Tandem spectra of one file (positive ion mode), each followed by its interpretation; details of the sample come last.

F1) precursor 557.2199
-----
(195.0627,33%) C8H12NaO4+
(213.0732,14%) C8H14NaO5+
(281.0993,48%) C12H18NaO6+
(299.1098,22%) C12H20NaO7+
(367.1360,26%) C16H24NaO8+
(385.1465,15%) C16H26NaO9+
(453.1728,12%) C20H30NaO10+
(471.1834,10%) C20H32NaO11+
(557.2201,100%) C24H38NaO13+ (precursor)
-----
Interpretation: Likely CC(O)CC(=O)OC(C)CC(=O)OC(C)CC(=O)OC(C)CC(=O)OC(C)CC(=O)OC(C)CC(=O)O (C24H38O13, [M+Na]+). Class: Carboxylic acids and derivatives. Elutes at 8.0 min.
Chance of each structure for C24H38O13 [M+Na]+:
- CC(O)CC(=O)OC(C)CC(=O)OC(C)CC(=O)OC(C)CC(=O)OC(C)CC(=O)OC(C)CC(=O)O (79%)
- something else (21%)

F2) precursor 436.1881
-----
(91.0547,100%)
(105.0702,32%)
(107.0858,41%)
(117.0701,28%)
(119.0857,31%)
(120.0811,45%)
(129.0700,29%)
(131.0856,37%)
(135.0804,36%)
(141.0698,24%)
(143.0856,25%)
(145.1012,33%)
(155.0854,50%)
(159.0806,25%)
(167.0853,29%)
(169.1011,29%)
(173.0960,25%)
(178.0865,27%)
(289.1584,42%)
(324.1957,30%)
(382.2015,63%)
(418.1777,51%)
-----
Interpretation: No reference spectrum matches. No confident formula. Mass differences fit H2O to 418.1777. Fragments with one fitting formula: 169.1011 C13H13+, 155.0854 C12H11+, 143.0856 C11H11+, 141.0698 C11H9+, 135.0804 C9H11O+, 129.0700 C10H9+, 120.0811 C8H10N+, 119.0857 C9H11+, 117.0701 C9H9+, 107.0858 C8H11+, 105.0702 C8H9+, 91.0547 C7H7+. Elutes at 8.0 min.

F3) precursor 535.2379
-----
(81.0705,36%) C6H9+
(87.0446,67%) C4H7O2+
(93.0704,14%) C7H9+
(95.0496,12%) C6H7O+
(95.0860,20%) C7H11+
(105.0548,9%) C4H9O3+
(105.0702,11%) C8H9+
(107.0858,13%) C8H11+
(109.0651,12%) C7H9O+
(109.1015,15%) C8H13+
(119.0856,9%) C9H11+
(121.1013,11%)
(123.0809,10%) C8H11O+
(123.1170,29%) C9H15+
(133.1010,10%)
(135.0804,8%) C9H11O+
(141.1273,10%) C9H17O+
(145.1012,13%)
(155.0703,100%) C8H11O3+
(173.0811,23%) C8H13O4+
(191.0912,11%) C8H15O5+
(259.1172,21%) C12H19O6+
-----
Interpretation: Likely CC(O)CC(=O)OC(C)CC(=O)OC(C)CC(=O)OC(C)CC(=O)OC(C)CC(=O)OC(C)CC(=O)O (C24H38O13, [M+H]+). Class: Carboxylic acids and derivatives. Elutes at 8.0 min.
Chance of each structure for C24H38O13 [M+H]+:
- CC(O)CC(=O)OC(C)CC(=O)OC(C)CC(=O)OC(C)CC(=O)OC(C)CC(=O)OC(C)CC(=O)O (71%)
- something else (29%)

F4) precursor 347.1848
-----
(81.0705,35%) C6H9+
(93.0703,34%) C7H9+
(95.0860,32%) C7H11+
(105.0702,37%) C8H9+
(107.0859,33%) C8H11+
(110.0604,38%)
(119.0857,32%) C9H11+
(133.1013,34%)
(145.1011,35%)
(157.1011,44%) C12H13+
(163.1117,54%) C11H15O+
(176.0740,100%)
(177.0774,74%)
(194.0845,64%)
(195.0879,47%)
(203.1066,32%) C13H15O2+
(283.1690,38%) C19H23O2+
(299.2045,66%)
(301.1796,36%) C19H25O3+
(311.1640,34%) C20H23O3+
(329.1743,35%) C20H25O4+
(347.1835,91%) C20H27O5+ (precursor)
-----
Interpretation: Ion formula probably C20H27O5+. Elutes at 8.0 min.

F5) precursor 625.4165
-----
(100.1125,100%) C6H14N+
(146.1176,16%) C7H16NO2+
(170.1176,14%) C9H16NO2+
(182.1540,4%) C11H20NO+
(271.1653,5%) C13H23N2O4+
(625.4190,19%) C32H57N4O8+ (precursor)
-----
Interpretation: Ion formula probably C32H57N4O8+. Elutes at 8.0 min.

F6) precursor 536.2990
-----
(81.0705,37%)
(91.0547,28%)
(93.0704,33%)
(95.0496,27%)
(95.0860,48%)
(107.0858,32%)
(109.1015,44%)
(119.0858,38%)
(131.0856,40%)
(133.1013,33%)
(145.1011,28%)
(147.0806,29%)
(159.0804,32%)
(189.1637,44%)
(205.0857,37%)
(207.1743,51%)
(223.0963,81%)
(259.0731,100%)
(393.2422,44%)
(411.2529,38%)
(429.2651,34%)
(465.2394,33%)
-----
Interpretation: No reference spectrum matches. Ranked ion formulas (unconfirmed): C25H47NO9P+ (95% of fragment height). Fragments with one fitting formula: 119.0858 C9H11+, 109.1015 C8H13+, 107.0858 C8H11+, 95.0860 C7H11+, 95.0496 C6H7O+, 93.0704 C7H9+, 91.0547 C7H7+. Elutes at 8.1 min.

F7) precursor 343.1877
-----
(81.0705,37%) C6H9+
(83.0861,48%) C6H11+
(91.0548,27%) C7H7+
(93.0704,31%) C7H9+
(95.0860,28%) C7H11+
(97.0652,32%) C6H9O+
(98.9846,100%) H4O4P+
(101.0965,44%) C6H13O+
(105.0703,30%) C8H9+
(107.0860,29%) C8H11+
(119.0858,27%) C9H11+
(125.0000,35%) C2H6O4P+
(131.0857,37%)
(143.0104,89%) C2H8O5P+
(143.0855,27%) C11H11+
(145.1012,29%)
(169.1010,35%) C13H13+
(195.1169,26%)
(199.0732,36%) C6H16O5P+
(213.1273,25%)
(243.0992,99%) C8H20O6P+
(343.1895,65%) C14H32O7P+ (precursor)
-----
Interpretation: Ion formula probably C14H32O7P+. A better scan would help confirm this. Elutes at 8.1 min.
Chance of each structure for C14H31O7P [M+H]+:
- bis(2-butoxyethyl) 2-hydroxyethyl phosphate, CCCCOCCOP(=O)(OCCO)OCCOCCCC (28%)
- something else (72%)

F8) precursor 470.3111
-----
(79.0549,46%) C6H7+
(81.0705,56%) C6H9+
(91.0547,76%) C7H7+
(93.0704,67%) C7H9+
(95.0860,43%) C7H11+
(103.0394,45%) C4H7O3+
(105.0703,59%) C8H9+
(107.0859,45%) C8H11+
(117.0701,77%) C9H9+
(119.0858,59%) C9H11+
(129.0700,58%) C10H9+
(131.0857,100%)
(143.0856,66%) C11H11+
(145.1012,48%)
(157.1011,51%) C12H13+
(169.1010,65%) C13H13+
(171.1167,46%) C13H15+
(181.1011,44%) C14H13+
(183.1167,47%) C14H15+
(185.1325,57%) C14H17+
(209.1326,58%) C16H17+
(227.1429,44%) C16H19O+
-----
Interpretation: A weak lead: MG 22:5;O3, C25H40O7, [M+NH4]+. Elutes at 8.1 min.

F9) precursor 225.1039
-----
(105.0702,11%) C8H9+
(107.0859,8%) C8H11+
(109.1015,100%) C8H13+
(119.0857,14%) C9H11+
(129.0103,8%) C6H6ClO+
(143.0258,87%) C7H8ClO+
(143.0854,9%) C11H11+
(145.1011,9%)
(147.0804,22%) C10H11O+
(147.1167,26%) C11H15+
(151.1117,8%) C10H15O+
(156.0933,23%)
(161.1324,10%) C12H17+
(165.0464,20%) C10H10Cl+
(165.1273,11%) C11H17O+
(169.0414,32%) C9H10ClO+
(171.1167,66%) C13H15+
(189.1273,50%) C13H17O+
(193.1222,11%)
(207.0933,29%) C13H16Cl+
(207.1377,12%)
(225.1045,35%) C13H18ClO+ (precursor)
-----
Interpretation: Likely formula C13H17ClO ([M+H]+, ion C13H18ClO+). Elutes at 8.2 min.

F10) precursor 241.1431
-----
(95.0860,14%) C7H11+
(107.0859,32%) C8H11+
(109.1015,14%) C8H13+
(119.0858,16%) C9H11+
(121.1014,81%)
(123.0807,12%) C8H11O+
(125.0962,32%) C8H13O+
(135.1169,73%) C10H15+
(145.1012,17%)
(149.0709,21%)
(151.0866,25%)
(159.1168,13%) C12H15+
(163.0867,46%)
(163.1116,40%) C11H15O+
(177.1274,20%) C12H17O+
(181.0980,11%)
(181.1222,30%) C11H17O2+
(205.1223,44%) C13H17O2+
(208.0842,30%)
(223.1080,100%)
(223.1328,32%) C13H19O3+
(241.1437,49%) C13H21O4+ (precursor)
-----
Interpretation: Likely formula C13H20O4 ([M+H]+, ion C13H21O4+). Elutes at 8.2 min.

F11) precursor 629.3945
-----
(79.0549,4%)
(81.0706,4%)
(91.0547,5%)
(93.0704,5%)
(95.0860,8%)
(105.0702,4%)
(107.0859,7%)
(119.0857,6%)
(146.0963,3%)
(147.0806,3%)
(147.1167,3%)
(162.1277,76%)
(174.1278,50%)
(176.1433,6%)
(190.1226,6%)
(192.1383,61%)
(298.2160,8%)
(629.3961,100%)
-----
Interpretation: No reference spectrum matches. Ranked ion formulas (unconfirmed): C39H53N2O5+ (94% of fragment height). Fragments with one fitting formula: 174.1278 C12H16N+, 162.1277 C11H16N+, 119.0857 C9H11+, 107.0859 C8H11+, 105.0702 C8H9+, 95.0860 C7H11+, 93.0704 C7H9+, 91.0547 C7H7+. Elutes at 8.2 min.

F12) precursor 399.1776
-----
(173.0573,25%) C9H10NaO2+
(288.1331,29%) C15H21NaO4+•
(316.1281,72%) C16H21NaO5+•
(399.1765,100%) C21H28NaO6+ (precursor)
-----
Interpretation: Ion formula probably C21H28NaO6+. Elutes at 8.3 min.

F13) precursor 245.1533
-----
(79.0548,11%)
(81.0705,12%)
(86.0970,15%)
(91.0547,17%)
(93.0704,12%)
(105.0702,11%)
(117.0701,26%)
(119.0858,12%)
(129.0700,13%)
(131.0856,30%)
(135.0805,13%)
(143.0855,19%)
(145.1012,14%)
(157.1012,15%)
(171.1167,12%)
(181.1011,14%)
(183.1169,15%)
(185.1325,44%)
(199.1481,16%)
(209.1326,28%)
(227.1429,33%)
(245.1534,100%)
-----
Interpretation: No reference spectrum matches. No confident formula. Mass differences fit H2O to 227.1429, 2 H2O to 209.1326, CH2O2 to 199.1481, C2H4O2 to 185.1325. Fragments with one fitting formula: 171.1167 C13H15+, 157.1012 C12H13+, 143.0855 C11H11+, 135.0805 C9H11O+, 129.0700 C10H9+, 119.0858 C9H11+, 117.0701 C9H9+, 105.0702 C8H9+, 93.0704 C7H9+, 91.0547 C7H7+, 86.0970 C5H12N+, 79.0548 C6H7+. Elutes at 8.4 min.

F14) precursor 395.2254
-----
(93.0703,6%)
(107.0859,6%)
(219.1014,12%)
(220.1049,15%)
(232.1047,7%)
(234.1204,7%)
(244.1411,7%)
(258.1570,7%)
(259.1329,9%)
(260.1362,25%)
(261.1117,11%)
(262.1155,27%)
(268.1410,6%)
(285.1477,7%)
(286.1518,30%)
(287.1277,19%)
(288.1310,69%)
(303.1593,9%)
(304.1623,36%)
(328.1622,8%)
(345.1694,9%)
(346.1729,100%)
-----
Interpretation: Ion formula probably C21H32NO6+. The selected precursor is its M+1 isotope peak. Elutes at 8.4 min.

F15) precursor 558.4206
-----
(79.0549,4%) C6H7+
(81.0706,5%) C6H9+
(93.0705,5%) C7H9+
(95.0859,6%) C7H11+
(97.0652,5%) C6H9O+
(99.0808,5%) C6H11O+
(101.0965,4%) C6H13O+
(104.1075,7%)
(107.0859,5%) C8H11+
(113.0965,10%) C7H13O+
(115.0756,12%) C6H11O2+
(117.0913,100%) C6H13O2+
(121.1015,5%)
(175.1330,41%) C9H19O3+
(184.0734,7%)
(233.1745,16%) C12H25O4+
(291.2167,5%) C15H31O5+
-----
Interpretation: [M+NH4]+ of C27H56O10; best candidate, uncertain: PPG (9), CC(O)COC(C)COC(C)COC(C)COC(C)COC(C)COC(C)COC(C)COC(C)CO. Class: Organooxygen compounds. Elutes at 8.4 min.
Chance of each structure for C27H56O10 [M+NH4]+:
- PPG (9), CC(O)COC(C)COC(C)COC(C)COC(C)COC(C)COC(C)COC(C)COC(C)CO (64%)
- something else (36%)

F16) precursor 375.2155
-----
(79.0548,11%) C6H7+
(81.0705,14%) C6H9+
(91.0548,10%) C7H7+
(93.0704,13%) C7H9+
(95.0496,9%) C6H7O+
(95.0861,10%) C7H11+
(105.0703,12%) C8H9+
(107.0859,10%) C8H11+
(109.0652,13%) C7H9O+
(117.0702,10%) C9H9+
(119.0858,11%) C9H11+
(121.0651,7%) C8H9O+
(129.0701,8%) C10H9+
(131.0857,11%)
(133.1013,11%)
(135.0806,8%) C9H11O+
(143.0856,8%) C11H11+
(145.1012,9%)
(147.0806,9%) C10H11O+
(157.1012,7%) C12H13+
(357.2068,10%)
(375.2161,100%) C20H32NaO5+ (precursor)
-----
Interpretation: Ion formula probably C20H32NaO5+. This ion alone may not settle the call. Elutes at 8.4 min.

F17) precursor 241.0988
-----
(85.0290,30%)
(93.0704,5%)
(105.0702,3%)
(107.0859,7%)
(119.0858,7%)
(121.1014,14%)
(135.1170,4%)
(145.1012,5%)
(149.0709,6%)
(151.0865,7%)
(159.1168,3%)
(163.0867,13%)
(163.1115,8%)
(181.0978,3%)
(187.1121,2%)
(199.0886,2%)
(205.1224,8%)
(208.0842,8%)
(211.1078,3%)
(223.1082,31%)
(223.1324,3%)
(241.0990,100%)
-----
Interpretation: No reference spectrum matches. No confident formula. Mass differences fit HCl to 205.1224. Fragments with one fitting formula: 163.1115 C11H15O+, 159.1168 C12H15+, 151.0865 C8H11N2O+, 135.1170 C10H15+, 119.0858 C9H11+, 107.0859 C8H11+, 105.0702 C8H9+, 93.0704 C7H9+, 85.0290 C4H5O2+. Elutes at 8.6 min.

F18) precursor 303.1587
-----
(81.0705,12%) C6H9+
(93.0704,11%) C7H9+
(95.0497,9%) C6H7O+
(95.0860,14%) C7H11+
(105.0703,11%) C8H9+
(107.0859,14%) C8H11+
(119.0857,12%) C9H11+
(133.1013,12%)
(145.1012,9%)
(159.1168,9%) C12H15+
(161.0959,10%) C11H13O+
(175.1118,10%) C12H15O+
(201.0911,16%) C13H13O2+
(202.0990,12%) C13H14O2+•
(203.1066,24%) C13H15O2+
(227.1064,14%) C15H15O2+
(243.1377,18%) C16H19O2+
(245.1171,49%) C15H17O3+
(261.1486,14%) C16H21O3+
(285.1488,14%) C18H21O3+
(285.1857,12%)
(303.1587,100%) C18H23O4+ (precursor)
-----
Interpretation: Composition C18H23O4+; not identified further. A better scan would help confirm this. Elutes at 8.6 min.

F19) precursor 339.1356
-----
(81.0704,28%) C6H9+
(91.0547,22%) C7H7+
(93.0704,28%) C7H9+
(95.0860,35%) C7H11+
(105.0703,33%) C8H9+
(107.0859,37%) C8H11+
(109.0652,25%) C7H9O+
(109.1014,23%) C8H13+
(119.0857,26%) C9H11+
(121.1015,25%)
(131.0856,24%)
(137.0598,29%) C8H9O2+
(149.0960,26%) C10H13O+
(151.0753,79%) C9H11O2+
(177.0547,33%) C10H9O3+
(219.1013,67%) C13H15O3+
(243.1378,100%) C16H19O2+
(261.0069,50%)
(261.1474,34%)
(276.0306,62%)
(293.2114,70%)
(303.1591,70%) C18H23O4+
-----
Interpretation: Ion formula probably C18H24ClO4+. This ion alone may not settle the call. Elutes at 8.7 min.

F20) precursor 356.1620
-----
(81.0705,5%) C6H9+
(93.0704,4%) C7H9+
(95.0860,6%) C7H11+
(105.0703,6%) C8H9+
(107.0859,6%) C8H11+
(121.1015,4%)
(149.0959,6%) C10H13O+
(151.0754,33%) C9H11O2+
(171.0804,7%) C12H11O+
(173.0961,5%) C12H13O+
(177.0547,10%) C10H9O3+
(177.0909,5%) C11H13O2+
(215.1430,5%) C15H19O+
(219.1016,33%) C13H15O3+
(243.1379,58%) C16H19O2+
(245.1170,11%) C15H17O3+
(261.1485,23%) C16H21O3+
(279.1149,5%) C16H20ClO2+
(285.1485,7%)
(303.1592,100%)
(321.1690,5%)
(339.1360,11%) C18H24ClO4+
-----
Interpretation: Ion formula probably C18H27ClNO4+. Elutes at 8.7 min.

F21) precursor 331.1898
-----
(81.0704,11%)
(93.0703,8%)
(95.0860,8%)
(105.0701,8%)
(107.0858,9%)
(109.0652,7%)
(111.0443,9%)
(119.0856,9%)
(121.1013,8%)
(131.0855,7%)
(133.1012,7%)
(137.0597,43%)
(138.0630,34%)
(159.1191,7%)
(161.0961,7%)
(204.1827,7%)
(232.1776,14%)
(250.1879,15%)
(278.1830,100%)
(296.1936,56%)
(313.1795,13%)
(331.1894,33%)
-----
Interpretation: Composition C20H27O4+; not identified further. Much of the strong signal is not assigned to this ion. Elutes at 8.8 min.

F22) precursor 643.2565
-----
(79.0548,2%) C6H7+
(95.0858,2%) C7H11+
(104.1074,2%)
(109.0652,2%) C7H9O+
(133.1010,2%)
(195.0627,24%) C8H12NaO4+
(213.0733,9%) C8H14NaO5+
(281.0993,38%) C12H18NaO6+
(299.1098,11%) C12H20NaO7+
(335.1825,8%) C17H28NaO5+
(367.1361,23%) C16H24NaO8+
(385.1465,12%) C16H26NaO9+
(453.1734,13%) C20H30NaO10+
(471.1835,8%) C20H32NaO11+
(539.2092,7%) C24H36NaO12+
(557.2210,6%) C24H38NaO13+
(643.2561,100%) C28H44NaO15+ (precursor)
-----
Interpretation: [M+Na]+ of C28H44O15; best candidate, uncertain: CC(O)CC(=O)OC(C)CC(=O)OC(C)CC(=O)OC(C)CC(=O)OC(C)CC(=O)OC(C)CC(=O)OC(C)CC(=O)O. Class: Carboxylic acids and derivatives. Elutes at 8.8 min.
Chance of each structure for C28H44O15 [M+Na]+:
- CC(O)CC(=O)OC(C)CC(=O)OC(C)CC(=O)OC(C)CC(=O)OC(C)CC(=O)OC(C)CC(=O)OC(C)CC(=O)O (53%)
- something else (47%)

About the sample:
Source given for the study: environmental samples
Mass spectrometer: Q Exactive
Extract: PPL solid-phase extraction
Material: seawater dissolved organic matter
Study: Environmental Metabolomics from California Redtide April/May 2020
